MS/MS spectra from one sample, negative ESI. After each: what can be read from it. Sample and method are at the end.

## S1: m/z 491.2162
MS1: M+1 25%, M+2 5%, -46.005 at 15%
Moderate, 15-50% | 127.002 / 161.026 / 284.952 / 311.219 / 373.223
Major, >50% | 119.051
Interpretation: Candidate ion formulas, none certain: C21H36N2O9P- 0.10. Retention time: 0.3 min. Collision energy 20.

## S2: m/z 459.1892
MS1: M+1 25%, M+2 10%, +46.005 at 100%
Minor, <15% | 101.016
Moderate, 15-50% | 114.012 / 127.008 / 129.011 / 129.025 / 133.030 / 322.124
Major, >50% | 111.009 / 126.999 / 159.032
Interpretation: Candidate ion formulas, none certain: C23H31N4O2S2- 0.08. Retention time: 0.3 min. Collision energy 20.

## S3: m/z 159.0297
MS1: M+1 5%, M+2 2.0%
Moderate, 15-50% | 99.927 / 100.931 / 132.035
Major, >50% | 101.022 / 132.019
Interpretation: Ion formula probably C6H7O5-. A better scan would help confirm this. Some main peaks are unassigned, so the spectrum may be mixed. Retention time: 0.4 min. Collision energy 20.

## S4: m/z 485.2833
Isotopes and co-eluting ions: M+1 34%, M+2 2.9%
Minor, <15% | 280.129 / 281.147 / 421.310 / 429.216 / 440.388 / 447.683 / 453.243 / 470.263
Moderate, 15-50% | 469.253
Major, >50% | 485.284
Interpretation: [M-H]- of C29H43O4P; best candidate, uncertain: CC(C)(C)c1cc2c(c(C(C)(C)C)c1)OP(=O)(O)Oc1c(cc(C(C)(C)C)cc1C(C)(C)C)C2. A better scan would help confirm this. (p = 0.58). Retention time: 1.8 min. Collision energy 20.
Candidates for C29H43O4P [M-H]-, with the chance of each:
CC(C)(C)c1cc2c(c(C(C)(C)C)c1)OP(=O)(O)Oc1c(cc(C(C)(C)C)cc1C(C)(C)C)C2, p=0.58
other, p=0.42
Peak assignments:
429.216: C25H34O4P- loss of C4H8
469.253: C28H38O4P- loss of CH4
485.284: C29H42O4P- precursor

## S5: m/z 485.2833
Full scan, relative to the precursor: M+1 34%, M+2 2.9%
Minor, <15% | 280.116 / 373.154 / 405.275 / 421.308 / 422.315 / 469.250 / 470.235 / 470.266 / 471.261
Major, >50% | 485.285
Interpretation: Ion formula probably C29H42O4P-. A better scan would help confirm this. Retention time: 1.8 min. Collision energy 20.

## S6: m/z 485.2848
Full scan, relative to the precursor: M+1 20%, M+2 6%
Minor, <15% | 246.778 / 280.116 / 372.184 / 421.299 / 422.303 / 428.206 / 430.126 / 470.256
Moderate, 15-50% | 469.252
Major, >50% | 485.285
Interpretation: Ion formula probably C29H42O4P-. A better scan would help confirm this. Retention time: 1.8 min. Collision energy 20.

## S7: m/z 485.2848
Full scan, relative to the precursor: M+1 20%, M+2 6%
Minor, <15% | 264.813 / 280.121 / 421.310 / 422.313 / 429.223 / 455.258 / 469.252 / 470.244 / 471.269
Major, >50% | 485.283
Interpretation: [M-H]- of C29H43O4P; best candidate, uncertain: CC(C)(C)c1cc2c(c(C(C)(C)C)c1)OP(=O)(O)Oc1c(cc(C(C)(C)C)cc1C(C)(C)C)C2. A better scan would help confirm this. (p = 0.58). Retention time: 1.8 min. Collision energy 20.
Candidates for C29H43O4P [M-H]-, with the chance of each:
CC(C)(C)c1cc2c(c(C(C)(C)C)c1)OP(=O)(O)Oc1c(cc(C(C)(C)C)cc1C(C)(C)C)C2, p=0.58
other, p=0.42
Peak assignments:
429.223: C25H34O4P- loss of C4H8
469.252: C28H38O4P- loss of CH4
471.269: C28H40O4P- loss of CH2
485.283: C29H42O4P- precursor

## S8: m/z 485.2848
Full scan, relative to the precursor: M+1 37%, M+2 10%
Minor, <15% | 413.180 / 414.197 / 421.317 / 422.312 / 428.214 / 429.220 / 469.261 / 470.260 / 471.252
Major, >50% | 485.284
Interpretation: Ion formula probably C29H42O4P-. A better scan would help confirm this. Retention time: 1.8 min. Collision energy 20.

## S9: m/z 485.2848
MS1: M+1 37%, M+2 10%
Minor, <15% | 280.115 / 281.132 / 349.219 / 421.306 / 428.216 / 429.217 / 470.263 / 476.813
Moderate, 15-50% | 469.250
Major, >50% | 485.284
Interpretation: [M-H]- of C29H43O4P; best candidate, uncertain: CC(C)(C)c1cc2c(c(C(C)(C)C)c1)OP(=O)(O)Oc1c(cc(C(C)(C)C)cc1C(C)(C)C)C2. A better scan would help confirm this. (p = 0.58). Retention time: 1.8 min. Collision energy 20.
Candidates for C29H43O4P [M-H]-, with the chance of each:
CC(C)(C)c1cc2c(c(C(C)(C)C)c1)OP(=O)(O)Oc1c(cc(C(C)(C)C)cc1C(C)(C)C)C2, p=0.58
other, p=0.42
Peak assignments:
281.132: C15H22O3P-
429.217: C25H34O4P- loss of C4H8
469.250: C28H38O4P- loss of CH4
485.284: C29H42O4P- precursor

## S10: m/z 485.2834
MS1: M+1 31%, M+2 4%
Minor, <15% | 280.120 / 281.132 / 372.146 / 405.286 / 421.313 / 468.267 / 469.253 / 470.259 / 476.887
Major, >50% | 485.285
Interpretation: [M-H]- of C29H43O4P; best candidate, uncertain: CC(C)(C)c1cc2c(c(C(C)(C)C)c1)OP(=O)(O)Oc1c(cc(C(C)(C)C)cc1C(C)(C)C)C2. A better scan would help confirm this. (p = 0.58). Retention time: 1.8 min. Collision energy 20.
Candidates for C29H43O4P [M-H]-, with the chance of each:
CC(C)(C)c1cc2c(c(C(C)(C)C)c1)OP(=O)(O)Oc1c(cc(C(C)(C)C)cc1C(C)(C)C)C2, p=0.58
other, p=0.42
Peak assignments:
281.132: C15H22O3P-
469.253: C28H38O4P- loss of CH4
485.285: C29H42O4P- precursor

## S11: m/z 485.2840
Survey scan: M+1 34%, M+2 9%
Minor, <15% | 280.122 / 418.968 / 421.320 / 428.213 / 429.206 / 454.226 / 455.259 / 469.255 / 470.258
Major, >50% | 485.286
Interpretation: [M-H]- of C29H43O4P; best candidate, uncertain: CC(C)(C)c1cc2c(c(C(C)(C)C)c1)OP(=O)(O)Oc1c(cc(C(C)(C)C)cc1C(C)(C)C)C2. A better scan would help confirm this. (p = 0.58). Retention time: 1.8 min. Collision energy 20.
Candidates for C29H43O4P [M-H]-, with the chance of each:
CC(C)(C)c1cc2c(c(C(C)(C)C)c1)OP(=O)(O)Oc1c(cc(C(C)(C)C)cc1C(C)(C)C)C2, p=0.58
other, p=0.42
Peak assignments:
469.255: C28H38O4P- loss of CH4
485.286: C29H42O4P- precursor

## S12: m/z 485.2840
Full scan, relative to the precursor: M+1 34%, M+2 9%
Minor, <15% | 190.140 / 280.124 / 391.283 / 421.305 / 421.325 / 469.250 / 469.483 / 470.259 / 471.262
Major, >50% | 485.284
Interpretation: [M-H]- of C29H43O4P; best candidate, uncertain: CC(C)(C)c1cc2c(c(C(C)(C)C)c1)OP(=O)(O)Oc1c(cc(C(C)(C)C)cc1C(C)(C)C)C2. A better scan would help confirm this. (p = 0.58). Retention time: 1.8 min. Collision energy 20.
Candidates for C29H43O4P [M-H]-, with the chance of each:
CC(C)(C)c1cc2c(c(C(C)(C)C)c1)OP(=O)(O)Oc1c(cc(C(C)(C)C)cc1C(C)(C)C)C2, p=0.58
other, p=0.42
Peak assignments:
469.250: C28H38O4P- loss of CH4
485.284: C29H42O4P- precursor

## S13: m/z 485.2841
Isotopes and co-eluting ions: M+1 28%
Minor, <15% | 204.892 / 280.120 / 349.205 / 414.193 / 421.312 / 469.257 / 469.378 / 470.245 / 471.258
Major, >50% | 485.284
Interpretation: Ion formula probably C29H42O4P-. A better scan would help confirm this. Retention time: 1.8 min. Collision energy 20.

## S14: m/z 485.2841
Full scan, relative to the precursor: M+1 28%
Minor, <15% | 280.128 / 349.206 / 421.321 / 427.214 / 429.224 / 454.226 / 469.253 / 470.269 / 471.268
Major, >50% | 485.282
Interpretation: Ion formula probably C29H42O4P-. A better scan would help confirm this. Retention time: 1.8 min. Collision energy 20.

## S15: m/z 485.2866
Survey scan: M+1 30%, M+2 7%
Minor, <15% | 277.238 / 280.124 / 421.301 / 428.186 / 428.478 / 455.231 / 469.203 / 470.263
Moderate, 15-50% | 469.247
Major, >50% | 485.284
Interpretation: [M-H]- of C29H43O4P; best candidate, uncertain: CC(C)(C)c1cc2c(c(C(C)(C)C)c1)OP(=O)(O)Oc1c(cc(C(C)(C)C)cc1C(C)(C)C)C2. A better scan would help confirm this. (p = 0.58). Retention time: 1.8 min. Collision energy 20.
Candidates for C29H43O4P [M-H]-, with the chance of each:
CC(C)(C)c1cc2c(c(C(C)(C)C)c1)OP(=O)(O)Oc1c(cc(C(C)(C)C)cc1C(C)(C)C)C2, p=0.58
other, p=0.42
Peak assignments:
469.247: C28H38O4P- loss of CH4
485.284: C29H42O4P- precursor

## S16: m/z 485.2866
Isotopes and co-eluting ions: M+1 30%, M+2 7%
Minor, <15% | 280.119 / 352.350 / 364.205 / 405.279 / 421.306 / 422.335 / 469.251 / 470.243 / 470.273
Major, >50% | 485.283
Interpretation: Ion formula probably C29H42O4P-. A better scan would help confirm this. Retention time: 1.8 min. Collision energy 20.

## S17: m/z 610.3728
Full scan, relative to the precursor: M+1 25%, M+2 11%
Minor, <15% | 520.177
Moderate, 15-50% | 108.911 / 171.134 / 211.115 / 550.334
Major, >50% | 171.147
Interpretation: Ion formula probably C29H57NO10P-. Some main peaks are unassigned, so the spectrum may be mixed. Retention time: 2.2 min. Collision energy 20.

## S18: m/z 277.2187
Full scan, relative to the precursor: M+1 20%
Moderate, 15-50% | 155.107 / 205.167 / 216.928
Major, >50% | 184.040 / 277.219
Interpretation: Ion formula probably C18H29O2-. Some main peaks are unassigned, so the spectrum may be mixed. Retention time: 2.4 min. Collision energy 20.

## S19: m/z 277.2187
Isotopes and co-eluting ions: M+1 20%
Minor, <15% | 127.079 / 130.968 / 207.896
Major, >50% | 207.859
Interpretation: Ion formula probably C18H29O2-. Some main peaks are unassigned, so the spectrum may be mixed. Retention time: 2.4 min. Collision energy 20.

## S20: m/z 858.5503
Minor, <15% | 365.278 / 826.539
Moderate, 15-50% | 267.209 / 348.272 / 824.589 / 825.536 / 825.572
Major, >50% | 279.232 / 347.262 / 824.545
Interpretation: Ion formula probably C45H81NO12P-. A better scan would help confirm this. (p = 0.76). Retention time: 3.0 min. Collision energy 20.
Peak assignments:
267.209: C13H32O3P-
279.232: C18H31O2-
347.262: C22H35O3-

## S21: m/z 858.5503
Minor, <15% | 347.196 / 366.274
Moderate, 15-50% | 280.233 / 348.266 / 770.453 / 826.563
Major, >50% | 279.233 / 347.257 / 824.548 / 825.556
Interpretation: A weak lead: PS 38:3, C44H80NO10P, [M+HCOO]-. A better scan would help confirm this. (p = 0.51). Retention time: 3.1 min. Collision energy 20.
Peak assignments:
279.233: C18H31O2-
347.257: C22H35O3-
348.266: C18H39NO3P-
770.453: C40H69NO11P- loss of C5H12O

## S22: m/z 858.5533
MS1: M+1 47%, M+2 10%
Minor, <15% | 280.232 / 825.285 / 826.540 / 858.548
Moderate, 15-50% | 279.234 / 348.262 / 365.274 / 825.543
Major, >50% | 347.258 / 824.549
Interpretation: Ion formula probably C45H81NO12P-. A better scan would help confirm this. Retention time: 3.1 min. Collision energy 20.

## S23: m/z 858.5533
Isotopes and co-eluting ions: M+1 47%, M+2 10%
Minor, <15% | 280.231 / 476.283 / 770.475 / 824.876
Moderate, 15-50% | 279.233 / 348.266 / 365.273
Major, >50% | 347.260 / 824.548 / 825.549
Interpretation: A weak lead: PS 38:3, C44H80NO10P, [M+HCOO]-. A better scan would help confirm this. (p = 0.52). Retention time: 3.1 min. Collision energy 20.
Peak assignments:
279.233: C18H31O2-
280.231: C17H30NO2-
347.260: C22H35O3-
770.475: C44H69NO8P- loss of CH12O4

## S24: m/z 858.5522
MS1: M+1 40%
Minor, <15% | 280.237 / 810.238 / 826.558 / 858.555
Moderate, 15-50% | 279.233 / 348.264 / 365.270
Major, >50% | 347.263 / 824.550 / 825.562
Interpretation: Ion formula probably C45H81NO12P-. A better scan would help confirm this. Retention time: 3.1 min. Collision energy 20.

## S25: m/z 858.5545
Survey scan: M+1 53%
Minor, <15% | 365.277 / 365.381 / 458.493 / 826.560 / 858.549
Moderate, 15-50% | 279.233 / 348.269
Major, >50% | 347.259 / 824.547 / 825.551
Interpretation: Ion formula probably C45H81NO12P-. A better scan would help confirm this. (p = 0.76). Retention time: 3.1 min. Collision energy 20.
Peak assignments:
279.233: C18H31O2-
347.259: C22H35O3-
365.381: C25H49O-
858.549: C45H81NO12P- precursor

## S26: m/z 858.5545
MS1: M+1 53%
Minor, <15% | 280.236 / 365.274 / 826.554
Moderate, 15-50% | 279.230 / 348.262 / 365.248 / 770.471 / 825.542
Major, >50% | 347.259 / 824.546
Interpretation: Ion formula probably C45H81NO12P-. A better scan would help confirm this. Retention time: 3.1 min. Collision energy 20.

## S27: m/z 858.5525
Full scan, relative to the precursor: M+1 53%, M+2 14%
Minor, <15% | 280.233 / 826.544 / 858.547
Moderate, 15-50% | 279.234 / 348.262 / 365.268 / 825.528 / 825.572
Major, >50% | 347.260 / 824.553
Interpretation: Ion formula probably C45H81NO12P-. A better scan would help confirm this. Retention time: 3.1 min. Collision energy 20.

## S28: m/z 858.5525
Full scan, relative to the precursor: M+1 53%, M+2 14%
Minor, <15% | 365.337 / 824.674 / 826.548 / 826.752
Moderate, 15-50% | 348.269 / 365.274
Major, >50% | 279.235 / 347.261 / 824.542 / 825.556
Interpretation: Ion formula probably C45H81NO12P-. A better scan would help confirm this. (p = 0.76). Retention time: 3.1 min. Collision energy 20.
Peak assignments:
279.235: C18H31O2-
347.261: C22H35O3-

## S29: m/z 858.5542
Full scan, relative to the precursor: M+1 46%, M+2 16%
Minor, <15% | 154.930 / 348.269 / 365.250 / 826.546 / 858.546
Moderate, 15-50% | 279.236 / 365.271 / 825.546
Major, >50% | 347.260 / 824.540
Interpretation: Ion formula probably C45H81NO12P-. A better scan would help confirm this. Retention time: 3.1 min. Collision energy 20.

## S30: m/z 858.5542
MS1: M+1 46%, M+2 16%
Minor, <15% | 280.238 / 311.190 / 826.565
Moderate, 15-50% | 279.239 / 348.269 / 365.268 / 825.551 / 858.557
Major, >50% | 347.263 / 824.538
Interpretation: Ion formula probably C45H81NO12P-. A better scan would help confirm this. Retention time: 3.1 min. Collision energy 20.

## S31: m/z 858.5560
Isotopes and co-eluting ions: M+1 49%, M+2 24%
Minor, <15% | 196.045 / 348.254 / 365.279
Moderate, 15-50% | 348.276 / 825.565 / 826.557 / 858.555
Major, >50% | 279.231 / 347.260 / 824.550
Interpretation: A weak lead: PS 38:3, C44H80NO10P, [M+HCOO]-. A better scan would help confirm this. (p = 0.52). Retention time: 3.1 min. Collision energy 20.
Peak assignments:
279.231: C18H31O2-
347.260: C22H35O3-
348.254: C21H34NO3-
348.276: C18H38NO5-
858.555: C45H81NO12P- precursor

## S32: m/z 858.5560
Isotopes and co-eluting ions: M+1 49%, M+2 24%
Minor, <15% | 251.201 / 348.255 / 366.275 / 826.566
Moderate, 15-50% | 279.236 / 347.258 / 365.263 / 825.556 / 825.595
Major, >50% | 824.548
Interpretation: Ion formula probably C45H81NO12P-. A better scan would help confirm this. Retention time: 3.1 min. Collision energy 20.

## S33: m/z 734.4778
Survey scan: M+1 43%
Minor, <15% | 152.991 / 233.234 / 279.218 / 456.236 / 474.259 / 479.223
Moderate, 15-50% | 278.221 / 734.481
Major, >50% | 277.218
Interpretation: Probably PE 36:6, C41H70NO8P, as [M-H]-. (p = 0.86). Retention time: 3.1 min. Collision energy 20.
Peak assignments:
277.218: C18H29O2-
279.218: C14H31O5-
734.481: C41H69NO8P- precursor

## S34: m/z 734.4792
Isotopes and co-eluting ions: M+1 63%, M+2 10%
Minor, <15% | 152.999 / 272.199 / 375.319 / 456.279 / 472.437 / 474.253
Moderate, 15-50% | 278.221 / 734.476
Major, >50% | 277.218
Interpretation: C41H69NO8P-; most likely C41H70NO8P as [M-H]-. No structure assigned. Likely class: Glycerophospholipids. (p = 0.99). Retention time: 3.1 min. Collision energy 20.
Candidates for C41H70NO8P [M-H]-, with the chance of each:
CCC=CCC=CCC=CCCCCCCCC(=O)OCC(O)COP(=O)(O)OCCNC(=O)CCCCC=CCC=CCC=CCCCCC, p=0.12
other, p=0.88
Peak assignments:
277.218: C18H29O2-
734.476: C41H69NO8P- precursor

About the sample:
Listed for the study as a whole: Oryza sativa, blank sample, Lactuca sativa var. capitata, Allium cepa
Instrument: Waters Xevo G2 Q-Tof
This injection: organism: Valerianella locusta; growth med: soil (promix and vermiculite); tissue: leaf, stem
Project: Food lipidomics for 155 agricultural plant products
